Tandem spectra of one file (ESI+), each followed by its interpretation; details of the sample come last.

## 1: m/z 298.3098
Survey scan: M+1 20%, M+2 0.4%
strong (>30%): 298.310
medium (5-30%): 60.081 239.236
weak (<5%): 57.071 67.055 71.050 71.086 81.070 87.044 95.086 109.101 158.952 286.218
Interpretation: Likely formula C19H40NO ([M]+, ion C19H40NO+). Confidence 0.75. Elutes at 0.1 min. Collision energy 35.
Peak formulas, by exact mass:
  57.071 = C4H9+
  60.081 = C3H10N+
  67.055 = C5H7+
  71.050 = C4H7O+
  71.086 = C5H11+
  81.070 = C6H9+
  95.086 = C7H11+
  109.101 = C8H13+ (loss of C11H27NO)
  298.310 = precursor
Candidates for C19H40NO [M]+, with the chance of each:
  CCCCCCCCCCCCC(=O)CCC[N+](C)(C)C (in silico), p=0.15
  trimethyl(5-oxohexadecyl)azanium, CCCCCCCCCCCC(=O)CCCC[N+](C)(C)C, p=0.05
  something else, p=0.80

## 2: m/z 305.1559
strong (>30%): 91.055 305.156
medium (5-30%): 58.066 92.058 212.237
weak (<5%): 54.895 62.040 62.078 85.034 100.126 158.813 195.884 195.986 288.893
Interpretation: [M+Na]+ of C12H26O7, probably Hexaethylene glycol, OCCOCCOCCOCCOCCOCCO. Another ion of the same compound would help confirm this. Confidence 0.82. The spectrum may be mixed. Elutes at 0.1 min. Collision energy 35.
Peak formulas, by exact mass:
  91.055 = C7H7+
  305.156 = precursor

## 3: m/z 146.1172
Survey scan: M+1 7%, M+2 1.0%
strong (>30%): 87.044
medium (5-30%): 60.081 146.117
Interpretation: Tentatively Acetylcholine, CC(=O)OCC[N+](C)(C)C or a related isomer (C7H16NO2, [M]+). Confidence 0.53. Elutes at 0.2 min. Collision energy 35.
Peak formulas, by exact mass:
  60.081 = C3H10N+ (loss of C4H6O2)
  87.044 = C4H7O2+ (loss of C3H9N)
  146.117 = precursor
Candidates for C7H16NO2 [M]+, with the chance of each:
  Acetylcholine, CC(=O)OCC[N+](C)(C)C, p=0.36
  Deoxycarnitine, C[N+](C)(C)CCCC(=O)O, p=0.05
  something else, p=0.59

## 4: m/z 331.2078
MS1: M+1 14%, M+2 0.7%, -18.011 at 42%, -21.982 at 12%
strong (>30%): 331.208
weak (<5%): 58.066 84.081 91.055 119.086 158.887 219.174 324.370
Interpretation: Low-mass fragments fit 119.086 C9H11+, 91.055 C7H7+, 84.081 C5H10N+. Commonly read as 91.055 (benzyl or tropylium), 84.081 (lysine or pipecolate immonium), though other structures fit. Formula: undetermined. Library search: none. Elutes at 0.3 min. Collision energy 35.

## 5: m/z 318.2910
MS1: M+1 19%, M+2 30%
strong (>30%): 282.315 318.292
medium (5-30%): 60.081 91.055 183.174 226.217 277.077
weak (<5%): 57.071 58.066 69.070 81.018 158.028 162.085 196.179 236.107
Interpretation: Mass differences fit HCl to 282.315. Low-mass fragments fit 91.055 C7H7+. Commonly read as 91.055 (benzyl or tropylium), though other structures fit. Formula: undetermined. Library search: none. Elutes at 0.3 min. Collision energy 35.

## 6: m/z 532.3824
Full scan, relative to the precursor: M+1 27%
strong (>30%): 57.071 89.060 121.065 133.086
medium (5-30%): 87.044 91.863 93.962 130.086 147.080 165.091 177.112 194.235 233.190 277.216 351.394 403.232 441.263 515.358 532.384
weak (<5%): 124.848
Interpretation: Tentatively CC(C)(C)CC(C)(C)c1ccc(OCCOCCOCCOCCOCCOCCOCCO)cc1 or a related isomer (C28H50O8, [M+NH4]+). Confidence 0.53. Elutes at 0.3 min. Collision energy 35.
Peak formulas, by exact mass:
  57.071 = C4H9+
  87.044 = C4H7O2+
  121.065 = C8H9O+
  147.080 = C10H11O+
  165.091 = C10H13O2+
  233.190 = C16H25O+
  277.216 = C18H29O2+
  515.358 = C28H51O8+ (loss of NH3)
  532.384 = precursor
Candidates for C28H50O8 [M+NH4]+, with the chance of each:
  CC(C)(C)CC(C)(C)c1ccc(OCCOCCOCCOCCOCCOCCOCCO)cc1, p=0.45
  something else, p=0.55

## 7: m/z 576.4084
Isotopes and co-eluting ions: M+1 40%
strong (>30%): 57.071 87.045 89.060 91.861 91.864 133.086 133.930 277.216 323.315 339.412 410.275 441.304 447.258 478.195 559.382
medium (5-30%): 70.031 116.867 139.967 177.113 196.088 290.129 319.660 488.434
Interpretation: Low-mass fragments fit 133.086 C6H13O3+, 89.060 C4H9O2+, 87.045 C4H7O2+. Commonly read as 133.086 (polyethylene glycol unit), 89.060 (polyethylene glycol unit), though other structures fit. Formula: undetermined. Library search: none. Elutes at 0.4 min. Collision energy 35.

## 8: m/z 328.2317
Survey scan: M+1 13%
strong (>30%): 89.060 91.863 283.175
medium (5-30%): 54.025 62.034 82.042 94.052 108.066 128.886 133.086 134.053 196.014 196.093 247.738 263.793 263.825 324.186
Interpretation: Mass differences fit C2H7N to 283.175. Low-mass fragments fit 108.066 C3H10NO3+, 89.060 C4H9O2+. Commonly read as 89.060 (polyethylene glycol unit), though other structures fit. Formula: undetermined. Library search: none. Elutes at 0.4 min. Collision energy 35.

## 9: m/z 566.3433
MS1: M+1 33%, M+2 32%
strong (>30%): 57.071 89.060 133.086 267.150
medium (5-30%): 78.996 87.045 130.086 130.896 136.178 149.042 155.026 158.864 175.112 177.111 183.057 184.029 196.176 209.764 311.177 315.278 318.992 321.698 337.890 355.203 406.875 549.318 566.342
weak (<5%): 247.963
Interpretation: Low-mass fragments fit 133.086 C6H13O3+, 130.086 C6H12NO2+, 89.060 C4H9O2+, 87.045 C4H7O2+. Commonly read as 133.086 (polyethylene glycol unit), 89.060 (polyethylene glycol unit), though other structures fit. Formula: undetermined. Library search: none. Elutes at 0.4 min. Collision energy 35.

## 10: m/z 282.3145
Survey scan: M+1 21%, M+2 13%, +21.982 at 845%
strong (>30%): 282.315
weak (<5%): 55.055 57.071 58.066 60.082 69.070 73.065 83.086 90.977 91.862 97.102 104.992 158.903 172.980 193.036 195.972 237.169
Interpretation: Likely formula C19H40N ([M]+, ion C19H40N+). Confidence 0.78. Elutes at 0.5 min. Collision energy 35.
Peak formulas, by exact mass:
  55.055 = C4H7+
  57.071 = C4H9+
  58.066 = C3H8N+
  60.082 = C3H10N+
  69.070 = C5H9+
  83.086 = C6H11+ (loss of C13H29N)
  97.102 = C7H13+ (loss of C12H27N)
  282.315 = precursor
Candidates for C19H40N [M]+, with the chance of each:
  [(E)-hexadec-2-enyl]-trimethylazanium, CCCCCCCCCCCCCC=CC[N+](C)(C)C, p=0.30
  something else, p=0.70

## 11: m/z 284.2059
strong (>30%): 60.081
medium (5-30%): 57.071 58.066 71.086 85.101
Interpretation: Tentative composition C12H30NO6+. The call may need more than this one scan. Confidence 0.82. The spectrum may be mixed. Elutes at 0.6 min. Collision energy 35.
Peak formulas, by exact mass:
  57.071 = C4H9+
  71.086 = C5H11+
  85.101 = C6H13+ (loss of C6H17NO6)

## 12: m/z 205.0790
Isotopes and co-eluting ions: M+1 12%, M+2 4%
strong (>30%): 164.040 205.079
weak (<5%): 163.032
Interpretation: Likely formula C11H12N2S ([M+H]+, ion C11H13N2S+). Confidence 0.77. Elutes at 0.7 min. Collision energy 35.
Peak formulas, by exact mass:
  163.032 = C8H7N2S+ (loss of C3H6)
  164.040 = C8H8N2S+•
  205.079 = precursor
Candidates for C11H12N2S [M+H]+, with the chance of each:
  1-methyl-2-prop-2-enylsulfanylbenzimidazole, C=CCSc1nc2ccccc2n1C, p=0.19
  something else, p=0.81

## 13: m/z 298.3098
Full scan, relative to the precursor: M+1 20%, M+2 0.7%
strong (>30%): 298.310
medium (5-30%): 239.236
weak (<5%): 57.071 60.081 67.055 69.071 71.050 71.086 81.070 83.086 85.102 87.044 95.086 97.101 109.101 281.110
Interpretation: Likely formula C19H40NO ([M]+, ion C19H40NO+). Confidence 0.76. Elutes at 0.8 min. Collision energy 35.
Peak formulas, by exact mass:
  57.071 = C4H9+
  60.081 = C3H10N+
  67.055 = C5H7+
  69.071 = C5H9+
  71.050 = C4H7O+
  71.086 = C5H11+
  81.070 = C6H9+
  83.086 = C6H11+
  85.102 = C6H13+
  95.086 = C7H11+
  97.101 = C7H13+
  109.101 = C8H13+ (loss of C11H27NO)
  239.236 = C16H31O+ (loss of C3H9N)
  298.310 = precursor
Candidates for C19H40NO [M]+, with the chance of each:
  CCCCCCCCCCCCC(=O)CCC[N+](C)(C)C (in silico), p=0.15
  trimethyl(5-oxohexadecyl)azanium, CCCCCCCCCCCC(=O)CCCC[N+](C)(C)C, p=0.05
  something else, p=0.80

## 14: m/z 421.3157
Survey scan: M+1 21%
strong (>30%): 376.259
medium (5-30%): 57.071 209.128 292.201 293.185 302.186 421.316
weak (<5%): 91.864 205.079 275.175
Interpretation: Tentative composition C23H41N4O3+. Elutes at 0.8 min. Collision energy 35.

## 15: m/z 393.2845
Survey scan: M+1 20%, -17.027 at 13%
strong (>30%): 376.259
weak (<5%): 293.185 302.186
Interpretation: Tentative composition C21H37N4O3+. Elutes at 0.9 min. Collision energy 35.

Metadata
Acquired on: Thermo Q Exactive Orbitrap
Sample metadata: run type: pooled QC; chromatography: HILIC; Thermo Accucore Amide HILIC (150 x 2.1mm, 2.6um); material: Eye tissue
Study: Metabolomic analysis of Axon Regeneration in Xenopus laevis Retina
